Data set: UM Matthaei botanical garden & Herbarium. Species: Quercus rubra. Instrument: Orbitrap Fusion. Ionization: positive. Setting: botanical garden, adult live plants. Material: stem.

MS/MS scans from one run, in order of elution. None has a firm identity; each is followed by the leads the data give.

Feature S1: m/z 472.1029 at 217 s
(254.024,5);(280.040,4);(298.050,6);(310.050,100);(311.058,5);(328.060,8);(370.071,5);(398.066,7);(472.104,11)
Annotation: Ranked ion formulas (unconfirmed): C26H18NO8+ (score 0.64, explains 84%); C23H19FNO9+ (score 0.08, explains 89%); C18H22N3O10S+ (score 0.08, explains 89%). Under C26H18NO8+: main product ions: 398.066 C23H12NO6+, 370.071 C22H12NO5+. Precursor loses C6H10O5 to 310.050.

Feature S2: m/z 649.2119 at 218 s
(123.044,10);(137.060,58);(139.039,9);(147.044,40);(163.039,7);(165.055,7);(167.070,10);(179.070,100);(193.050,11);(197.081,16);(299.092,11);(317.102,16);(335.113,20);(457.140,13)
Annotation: [M+H]+ of C31H36O15; a weak lead is COc1cc(C(c2c(O)cc(O)c3c2OC(c2ccc(O)c(O)c2)C(O)C3)C(CO)OC2OC(CO)C(O)C(O)C2O)ccc1O or something close to it.
Annotated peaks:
335.113 C17H19O7+
317.102 C17H17O6+
299.092 C17H15O5+
197.081 C10H13O4+
193.050 C10H9O4+
179.070 C10H11O3+
167.070 C9H11O3+
165.055 C9H9O3+
163.039 C9H7O3+
147.044 C9H7O2+
139.039 C7H7O3+
137.060 C8H9O2+
123.044 C7H7O2+

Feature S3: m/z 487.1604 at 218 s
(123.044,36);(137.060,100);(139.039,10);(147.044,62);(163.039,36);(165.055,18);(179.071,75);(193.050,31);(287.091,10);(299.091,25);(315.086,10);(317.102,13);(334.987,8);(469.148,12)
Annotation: Likely formula C25H26O10 ([M+H]+, ion C25H27O10+). Likely class: Flavonoids.
Annotated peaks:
469.148 C25H25O9+ loss of H2O
317.102 C17H17O6+
315.086 C17H15O6+
299.091 C17H15O5+
287.091 C16H15O5+
193.050 C10H9O4+
179.071 C10H11O3+
165.055 C9H9O3+
163.039 C9H7O3+
147.044 C9H7O2+
139.039 C7H7O3+
137.060 C8H9O2+
123.044 C7H7O2+

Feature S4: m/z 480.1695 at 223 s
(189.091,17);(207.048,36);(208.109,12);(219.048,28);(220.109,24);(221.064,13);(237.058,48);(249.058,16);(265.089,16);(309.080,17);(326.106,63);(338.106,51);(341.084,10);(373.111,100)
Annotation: Tentative composition C19H30NO13+. A better scan would help confirm this.

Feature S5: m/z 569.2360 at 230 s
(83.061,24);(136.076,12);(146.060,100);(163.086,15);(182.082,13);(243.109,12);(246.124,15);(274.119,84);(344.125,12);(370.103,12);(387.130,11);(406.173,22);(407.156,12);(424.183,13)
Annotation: Tentative composition C27H33N6O8+.
Annotated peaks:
424.183 C18H26N5O7+
407.156 C18H23N4O7+
406.173 C18H24N5O6+
387.130 C18H19N4O6+
370.103 C18H16N3O6+
344.125 C17H18N3O5+
274.119 C14H16N3O3+
246.124 C13H16N3O2+
182.082 C9H12NO3+
163.086 C9H11N2O+
146.060 C9H8NO+
136.076 C8H10NO+
83.061 C4H7N2+

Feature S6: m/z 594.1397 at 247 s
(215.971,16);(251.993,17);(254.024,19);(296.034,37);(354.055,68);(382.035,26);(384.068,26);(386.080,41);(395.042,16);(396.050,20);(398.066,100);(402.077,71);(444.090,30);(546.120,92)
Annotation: Ranked ion formulas (unconfirmed): C33H24NO10+ (score 0.47, explains 93%); C25H28N3O12S+ (score 0.09, explains 100%).

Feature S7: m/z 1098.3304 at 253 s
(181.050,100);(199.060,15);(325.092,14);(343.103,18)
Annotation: [2M+NH4]+ of C24H28O14; a weak lead is COc1cc(C(=O)OCC2OC(OC(=O)c3cc(OC)c(O)c(OC)c3)C(O)C(O)C2O)cc(OC)c1O or something close to it. Likely class: Tannins. This ion alone may not settle the call.
Annotated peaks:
343.103 C15H19O9+
325.092 C15H17O8+
199.060 C9H11O5+
181.050 C9H9O4+

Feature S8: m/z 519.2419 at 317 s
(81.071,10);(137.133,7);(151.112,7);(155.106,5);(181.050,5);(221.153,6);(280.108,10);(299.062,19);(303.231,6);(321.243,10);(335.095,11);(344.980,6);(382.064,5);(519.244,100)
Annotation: Fragments with one fitting formula: 137.133 C10H17+, 81.071 C6H9+.

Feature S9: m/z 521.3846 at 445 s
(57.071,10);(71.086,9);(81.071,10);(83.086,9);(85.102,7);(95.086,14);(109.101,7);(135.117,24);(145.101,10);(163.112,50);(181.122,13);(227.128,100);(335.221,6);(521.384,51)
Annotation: Tentative composition C31H53O6+.
Annotated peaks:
521.384 precursor
335.221 C20H31O4+
227.128 C12H19O4+
181.122 C11H17O2+
163.112 C11H15O+
145.101 C11H13+
135.117 C10H15+
109.101 C8H13+
95.086 C7H11+
85.102 C6H13+
83.086 C6H11+
81.071 C6H9+
71.086 C5H11+
57.071 C4H9+

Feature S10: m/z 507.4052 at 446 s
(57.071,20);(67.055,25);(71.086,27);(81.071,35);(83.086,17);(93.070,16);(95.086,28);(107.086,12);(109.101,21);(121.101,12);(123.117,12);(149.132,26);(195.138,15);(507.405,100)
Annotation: Tentative composition C31H55O5+.
Annotated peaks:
507.405 precursor
195.138 C12H19O2+
149.132 C11H17+
123.117 C9H15+
121.101 C9H13+
109.101 C8H13+
107.086 C8H11+
95.086 C7H11+
93.070 C7H9+
83.086 C6H11+
81.071 C6H9+
71.086 C5H11+
67.055 C5H7+
57.071 C4H9+

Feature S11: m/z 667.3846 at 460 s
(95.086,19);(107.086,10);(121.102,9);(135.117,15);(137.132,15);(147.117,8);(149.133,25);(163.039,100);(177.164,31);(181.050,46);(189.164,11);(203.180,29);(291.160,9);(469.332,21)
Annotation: Ranked ion formulas (unconfirmed): C39H55O9+ (score 0.71, explains 100%). The first would be C39H54O9 as [M+H]+. Under C39H55O9+: main product ions: 469.332 C30H45O4+, 291.160 C17H23O4+, 203.180 C15H23+, 189.164 C14H21+, 181.050 C9H9O4+, 177.164 C13H21+, 163.039 C9H7O3+, 149.133 C11H17+, 147.117 C11H15+, 137.132 C10H17+, 135.117 C10H15+, 121.102 C9H13+, 107.086 C8H11+, 95.086 C7H11+.

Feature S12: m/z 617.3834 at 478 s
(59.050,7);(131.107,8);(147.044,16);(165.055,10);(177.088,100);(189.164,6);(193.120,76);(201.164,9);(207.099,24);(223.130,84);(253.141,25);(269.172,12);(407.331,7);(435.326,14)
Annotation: Tentative composition C39H53O6+. This ion alone may not settle the call. Some main peaks are unassigned, so the spectrum may be mixed.
